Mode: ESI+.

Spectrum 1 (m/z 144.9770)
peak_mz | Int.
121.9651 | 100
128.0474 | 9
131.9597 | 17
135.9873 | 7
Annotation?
Likely inorganic or metal-containing ion. This scan alone may not settle the call. It comes off at 616 s.

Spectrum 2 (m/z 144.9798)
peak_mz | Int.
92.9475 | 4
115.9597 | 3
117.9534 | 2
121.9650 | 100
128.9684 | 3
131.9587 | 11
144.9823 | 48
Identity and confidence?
Likely inorganic or metal-containing ion. This scan alone may not settle the call. It comes off at 600 s.

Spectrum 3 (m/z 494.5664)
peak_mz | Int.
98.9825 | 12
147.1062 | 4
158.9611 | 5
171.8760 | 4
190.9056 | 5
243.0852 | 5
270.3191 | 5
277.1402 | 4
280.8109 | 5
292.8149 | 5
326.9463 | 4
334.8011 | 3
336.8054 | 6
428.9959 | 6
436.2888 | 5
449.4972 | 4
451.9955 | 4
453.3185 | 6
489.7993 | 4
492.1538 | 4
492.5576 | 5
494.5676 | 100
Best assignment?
Tentative composition C34H72N+. This scan alone may not settle the call. It comes off at 612 s.

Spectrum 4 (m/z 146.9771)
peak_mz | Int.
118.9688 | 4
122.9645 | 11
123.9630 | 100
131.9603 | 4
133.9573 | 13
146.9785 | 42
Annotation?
Likely inorganic or metal-containing ion. It comes off at 619 s.

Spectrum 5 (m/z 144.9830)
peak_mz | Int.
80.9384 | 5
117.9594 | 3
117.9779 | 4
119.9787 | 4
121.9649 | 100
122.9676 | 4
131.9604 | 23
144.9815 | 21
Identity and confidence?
Likely inorganic or metal-containing ion. It comes off at 621 s.

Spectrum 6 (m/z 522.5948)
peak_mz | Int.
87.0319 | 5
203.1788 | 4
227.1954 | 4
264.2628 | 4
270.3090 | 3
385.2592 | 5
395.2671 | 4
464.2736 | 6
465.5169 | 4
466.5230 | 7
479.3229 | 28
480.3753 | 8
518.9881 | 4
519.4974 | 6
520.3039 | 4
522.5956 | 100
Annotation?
Tentative composition C36H76N+. This scan alone may not settle the call. It comes off at 619 s.

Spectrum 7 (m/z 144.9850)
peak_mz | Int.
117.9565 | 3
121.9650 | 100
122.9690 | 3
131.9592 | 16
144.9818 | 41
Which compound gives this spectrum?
Tentative composition C5H2N2NaS+. Some main peaks are unassigned, so the spectrum may be mixed. It comes off at 626 s.

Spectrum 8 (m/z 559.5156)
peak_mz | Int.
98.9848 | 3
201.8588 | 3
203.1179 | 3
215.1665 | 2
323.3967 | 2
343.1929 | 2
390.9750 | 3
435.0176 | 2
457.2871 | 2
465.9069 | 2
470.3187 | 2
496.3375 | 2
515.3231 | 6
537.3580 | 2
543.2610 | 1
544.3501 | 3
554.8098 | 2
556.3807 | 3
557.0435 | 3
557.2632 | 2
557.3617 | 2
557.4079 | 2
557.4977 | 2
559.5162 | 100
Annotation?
Composition C34H68N2NaO2+; not identified further. Another ion of the same compound would help confirm this. It comes off at 624 s.

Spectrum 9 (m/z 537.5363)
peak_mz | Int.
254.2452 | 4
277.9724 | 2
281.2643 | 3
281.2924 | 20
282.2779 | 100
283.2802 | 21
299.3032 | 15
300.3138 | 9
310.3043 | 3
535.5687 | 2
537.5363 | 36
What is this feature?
[M+H]+ of C34H68N2O2; a weak lead is N-[2-(hexadecanoylamino)ethyl]hexadecanamide, CCCCCCCCCCCCCCCC(=O)NCCNC(=O)CCCCCCCCCCCCCCC or something close to it. This scan alone may not settle the call. It comes off at 625 s.
Candidates for C34H68N2O2 [M+H]+, with the chance of each: N-[2-(hexadecanoylamino)ethyl]hexadecanamide, CCCCCCCCCCCCCCCC(=O)NCCNC(=O)CCCCCCCCCCCCCCC 0.63; not listed 0.37
Peak formulas, by exact mass: m/z 537.5363 precursor; m/z 282.2779 C18H36NO+

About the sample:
Organism or sample type: Homo sapiens
Acquired on: maXis impact HD
Study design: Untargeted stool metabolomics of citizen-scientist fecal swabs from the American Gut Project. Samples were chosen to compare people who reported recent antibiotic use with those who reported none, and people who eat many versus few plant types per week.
Material: stool (fecal swab)
Extract: 90% ethanol-water
Method: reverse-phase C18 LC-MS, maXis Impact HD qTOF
Project: American Gut Phase 1 - Metabolomics
